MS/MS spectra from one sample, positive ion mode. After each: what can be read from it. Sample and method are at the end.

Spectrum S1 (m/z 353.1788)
81.0345  30 (C5H5O+), 85.0286  169 (C4H5O2+), 86.0975  37 (C5H12N+), 87.0079  48 (C3H3O3+), 97.0285  133 (C5H5O2+), 99.0442  45 (C5H7O2+), 105.0183  167 (C3H5O4+), 109.0286  51 (C6H5O2+), 110.0725  8, 127.0390  241 (C6H7O3+), 128.0436  11, 129.0194  8, 130.0874  12, 136.0776  36, 145.0498  102 (C6H9O4+), 159.0290  50 (C6H7O5+), 162.0572  35, 169.0596  9, 182.0361  12, 189.0418  7, 191.0406  11 (C4H7N4O5+), 197.0824  8, 230.1425  19, 231.0504  48, 272.0695  25, 308.9006  13, 335.1737  13, 353.1797  999 (precursor)
Annotation?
C14H26N4NaO5+; most likely C14H26N4O5 as [M+Na]+. No structure assigned. This ion alone may not settle the call. Estimated probability 0.75. Retention time: 44 s.

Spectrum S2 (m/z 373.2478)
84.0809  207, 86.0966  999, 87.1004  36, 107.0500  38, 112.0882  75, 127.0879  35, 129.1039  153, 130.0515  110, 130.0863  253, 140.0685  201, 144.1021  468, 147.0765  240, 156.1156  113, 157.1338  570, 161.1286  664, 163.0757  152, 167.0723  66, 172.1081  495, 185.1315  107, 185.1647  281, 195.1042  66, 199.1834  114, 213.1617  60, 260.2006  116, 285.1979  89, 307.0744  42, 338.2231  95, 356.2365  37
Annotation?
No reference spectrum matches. Tentative formulas, best first: C22H33N2O3+, score 0.10. By mass alone: 157.1338 C8H17N2O+, 147.0765 C5H11N2O3+, 86.0966 C5H12N+, 84.0809 C5H10N+. Often a marker: 86.0966 (leucine or isoleucine immonium), 84.0809 (lysine or pipecolate immonium); isomers are possible. Retention time: 44 s.

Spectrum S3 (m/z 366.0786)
84.0446  40 (C4H6NO+), 86.0965  18 (C5H12N+), 101.0721  9, 116.0718  8, 131.9937  20 (C3H2NO5+), 132.1037  8, 136.0760  12 (C8H10NO+), 144.0657  142 (C6H10NO3+), 145.0690  15, 150.0932  8, 161.0922  97, 162.0976  8, 185.0422  106 (C6H10NaO5+), 186.0169  13 (C8H5NNaO3+), 186.0486  11, 188.0734  8, 203.0526  81 (C6H12NaO6+), 204.0270  155 (C8H7NNaO4+), 205.0332  20, 281.1493  41, 282.1572  12, 285.0403  9, 303.0453  13, 311.1598  47, 312.1617  16, 320.0779  13, 329.1716  17, 366.0791  999 (precursor)
What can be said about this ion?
C14H17NNaO9+; most likely C14H17NO9 as [M+Na]+. No structure assigned. This scan alone may not settle the call. Estimated probability 0.89. Retention time: 44 s.

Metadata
Organism or sample type: Zea mays
Acquired on: Q-Exactive
Preparation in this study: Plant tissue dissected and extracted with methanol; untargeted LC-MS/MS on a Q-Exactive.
Treatment: untreated control
Extract: methanol
Material: corn plant tissue
Title: Corn-Bacillus Interaction V
Repository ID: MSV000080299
